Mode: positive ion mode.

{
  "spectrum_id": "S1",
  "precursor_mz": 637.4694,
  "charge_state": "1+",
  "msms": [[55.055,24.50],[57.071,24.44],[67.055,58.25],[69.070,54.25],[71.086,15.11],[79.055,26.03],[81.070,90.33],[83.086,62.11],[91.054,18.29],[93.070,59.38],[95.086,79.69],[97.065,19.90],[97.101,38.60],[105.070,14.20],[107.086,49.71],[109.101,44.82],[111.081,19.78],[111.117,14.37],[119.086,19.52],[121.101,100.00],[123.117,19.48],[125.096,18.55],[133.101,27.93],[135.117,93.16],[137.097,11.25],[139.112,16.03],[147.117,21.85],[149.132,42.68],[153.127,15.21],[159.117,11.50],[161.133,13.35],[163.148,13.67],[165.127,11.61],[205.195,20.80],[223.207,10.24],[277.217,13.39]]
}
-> Small ions: 153.127 C10H17O+, 139.112 C9H15O+, 137.097 C9H13O+, 125.096 C8H13O+, 119.086 C9H11+, 111.117 C8H15+, 111.081 C7H11O+, 109.101 C8H13+, 107.086 C8H11+, 105.070 C8H9+, 97.101 C7H13+, 97.065 C6H9O+, 95.086 C7H11+, 93.070 C7H9+, 91.054 C7H7+, 83.086 C6H11+, 81.070 C6H9+, 79.055 C6H7+, 71.086 C5H11+, 69.070 C5H9+, 67.055 C5H7+, 57.071 C4H9+, 55.055 C4H7+. Formula: undetermined. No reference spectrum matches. Retention time: 7.5 min.

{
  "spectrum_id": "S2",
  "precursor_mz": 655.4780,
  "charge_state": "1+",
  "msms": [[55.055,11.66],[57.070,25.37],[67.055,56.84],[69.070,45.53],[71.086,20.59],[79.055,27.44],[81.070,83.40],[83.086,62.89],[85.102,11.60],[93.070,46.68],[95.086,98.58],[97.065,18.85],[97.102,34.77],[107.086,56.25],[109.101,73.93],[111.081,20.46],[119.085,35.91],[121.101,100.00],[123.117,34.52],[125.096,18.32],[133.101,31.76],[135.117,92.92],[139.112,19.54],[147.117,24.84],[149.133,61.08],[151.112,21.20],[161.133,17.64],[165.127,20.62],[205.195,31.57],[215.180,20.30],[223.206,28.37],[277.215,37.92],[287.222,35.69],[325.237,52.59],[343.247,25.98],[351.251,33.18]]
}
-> Small ions: 151.112 C10H15O+, 139.112 C9H15O+, 125.096 C8H13O+, 119.085 C9H11+, 111.081 C7H11O+, 109.101 C8H13+, 107.086 C8H11+, 97.102 C7H13+, 97.065 C6H9O+, 95.086 C7H11+, 93.070 C7H9+, 85.102 C6H13+, 83.086 C6H11+, 81.070 C6H9+, 79.055 C6H7+, 71.086 C5H11+, 69.070 C5H9+, 67.055 C5H7+, 57.070 C4H9+, 55.055 C4H7+. Formula: undetermined. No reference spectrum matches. Retention time: 7.5 min.

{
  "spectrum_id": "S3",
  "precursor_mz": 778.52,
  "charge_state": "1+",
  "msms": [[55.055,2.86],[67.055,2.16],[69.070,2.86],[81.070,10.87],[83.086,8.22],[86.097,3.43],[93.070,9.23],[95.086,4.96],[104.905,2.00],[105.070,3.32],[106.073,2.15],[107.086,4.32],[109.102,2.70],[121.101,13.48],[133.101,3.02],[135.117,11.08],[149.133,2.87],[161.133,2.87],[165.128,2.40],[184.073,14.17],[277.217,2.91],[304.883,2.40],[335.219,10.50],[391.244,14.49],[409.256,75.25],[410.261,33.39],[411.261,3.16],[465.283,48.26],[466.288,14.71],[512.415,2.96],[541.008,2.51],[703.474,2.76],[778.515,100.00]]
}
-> Small ions: 107.086 C8H11+, 95.086 C7H11+, 93.070 C7H9+, 83.086 C6H11+, 81.070 C6H9+. Formula: undetermined. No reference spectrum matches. Retention time: 7.5 min.

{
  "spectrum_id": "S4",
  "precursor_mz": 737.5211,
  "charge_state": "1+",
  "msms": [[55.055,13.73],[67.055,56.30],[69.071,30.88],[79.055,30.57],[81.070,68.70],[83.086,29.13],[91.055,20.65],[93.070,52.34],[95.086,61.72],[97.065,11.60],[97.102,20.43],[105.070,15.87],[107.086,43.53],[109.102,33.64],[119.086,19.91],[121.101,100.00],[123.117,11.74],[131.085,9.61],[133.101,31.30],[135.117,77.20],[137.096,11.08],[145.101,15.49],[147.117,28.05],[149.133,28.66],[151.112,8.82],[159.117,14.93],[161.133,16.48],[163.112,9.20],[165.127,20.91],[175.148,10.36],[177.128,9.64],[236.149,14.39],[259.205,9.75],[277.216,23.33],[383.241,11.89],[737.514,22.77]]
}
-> Small ions: 163.112 C11H15O+, 151.112 C10H15O+, 131.085 C10H11+, 119.086 C9H11+, 109.102 C8H13+, 107.086 C8H11+, 105.070 C8H9+, 97.102 C7H13+, 97.065 C6H9O+, 95.086 C7H11+, 93.070 C7H9+, 91.055 C7H7+, 83.086 C6H11+, 81.070 C6H9+, 79.055 C6H7+, 69.071 C5H9+, 67.055 C5H7+, 55.055 C4H7+. Formula: undetermined. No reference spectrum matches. Retention time: 7.5 min.

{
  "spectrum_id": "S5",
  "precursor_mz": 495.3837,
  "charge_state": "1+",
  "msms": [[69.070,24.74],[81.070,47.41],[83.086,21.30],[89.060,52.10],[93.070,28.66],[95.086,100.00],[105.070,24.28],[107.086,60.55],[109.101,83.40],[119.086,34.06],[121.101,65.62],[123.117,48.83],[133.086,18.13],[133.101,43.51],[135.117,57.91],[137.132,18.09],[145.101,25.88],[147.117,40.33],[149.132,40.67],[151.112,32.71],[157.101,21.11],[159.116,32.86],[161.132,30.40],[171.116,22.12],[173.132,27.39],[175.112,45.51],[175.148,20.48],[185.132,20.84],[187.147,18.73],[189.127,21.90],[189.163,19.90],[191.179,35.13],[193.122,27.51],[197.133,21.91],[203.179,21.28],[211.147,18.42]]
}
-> Small ions: 171.116 C13H15+, 157.101 C12H13+, 137.132 C10H17+, 119.086 C9H11+, 109.101 C8H13+, 107.086 C8H11+, 105.070 C8H9+, 95.086 C7H11+, 93.070 C7H9+, 89.060 C4H9O2+, 83.086 C6H11+, 81.070 C6H9+, 69.070 C5H9+. Formula: undetermined. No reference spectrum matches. Retention time: 7.5 min.

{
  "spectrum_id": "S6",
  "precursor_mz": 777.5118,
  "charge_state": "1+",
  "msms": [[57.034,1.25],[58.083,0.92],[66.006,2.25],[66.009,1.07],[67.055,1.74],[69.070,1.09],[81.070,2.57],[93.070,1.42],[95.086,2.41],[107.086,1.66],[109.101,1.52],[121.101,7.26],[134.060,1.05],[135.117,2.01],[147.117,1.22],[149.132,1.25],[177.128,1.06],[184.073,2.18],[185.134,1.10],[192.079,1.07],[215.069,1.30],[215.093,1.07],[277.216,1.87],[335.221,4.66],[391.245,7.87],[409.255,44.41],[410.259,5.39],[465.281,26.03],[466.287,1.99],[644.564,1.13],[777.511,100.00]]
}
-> Small ions: 95.086 C7H11+, 81.070 C6H9+. Formula: undetermined. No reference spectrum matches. Retention time: 7.5 min.

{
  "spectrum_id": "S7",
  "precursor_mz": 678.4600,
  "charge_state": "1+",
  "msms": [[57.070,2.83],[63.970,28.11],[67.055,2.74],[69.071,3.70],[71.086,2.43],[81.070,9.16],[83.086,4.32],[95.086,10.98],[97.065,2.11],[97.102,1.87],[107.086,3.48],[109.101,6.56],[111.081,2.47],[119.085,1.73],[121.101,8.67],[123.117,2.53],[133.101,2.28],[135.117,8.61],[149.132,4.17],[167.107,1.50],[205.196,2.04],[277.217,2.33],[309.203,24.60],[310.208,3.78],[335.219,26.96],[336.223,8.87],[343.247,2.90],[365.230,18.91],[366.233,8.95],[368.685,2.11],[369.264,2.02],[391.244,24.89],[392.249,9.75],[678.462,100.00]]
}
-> Small ions: 167.107 C10H15O2+, 119.085 C9H11+, 111.081 C7H11O+, 109.101 C8H13+, 107.086 C8H11+, 97.102 C7H13+, 97.065 C6H9O+, 95.086 C7H11+, 83.086 C6H11+, 81.070 C6H9+, 71.086 C5H11+, 69.071 C5H9+, 67.055 C5H7+, 57.070 C4H9+. Formula: undetermined. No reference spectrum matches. Retention time: 7.5 min.

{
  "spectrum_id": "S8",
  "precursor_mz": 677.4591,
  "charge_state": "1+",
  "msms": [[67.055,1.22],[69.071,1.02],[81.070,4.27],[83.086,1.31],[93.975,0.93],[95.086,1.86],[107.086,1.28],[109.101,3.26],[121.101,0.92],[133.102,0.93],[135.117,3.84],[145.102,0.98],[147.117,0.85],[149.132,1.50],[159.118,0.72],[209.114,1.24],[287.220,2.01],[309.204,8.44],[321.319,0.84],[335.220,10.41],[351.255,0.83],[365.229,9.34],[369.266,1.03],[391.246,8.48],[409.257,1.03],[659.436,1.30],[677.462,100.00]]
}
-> Small ions: 109.101 C8H13+, 107.086 C8H11+, 95.086 C7H11+, 83.086 C6H11+, 81.070 C6H9+, 69.071 C5H9+, 67.055 C5H7+. Formula: undetermined. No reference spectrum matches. Retention time: 7.5 min.

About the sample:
Species: Euphorbiaceae
Mass spectrometer: Q-Exactive Plus
Preparation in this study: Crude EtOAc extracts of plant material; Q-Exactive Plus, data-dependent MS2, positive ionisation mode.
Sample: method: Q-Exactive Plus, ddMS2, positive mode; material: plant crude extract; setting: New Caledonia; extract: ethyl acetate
Study: New Caledonian Euphorbiaceae part1
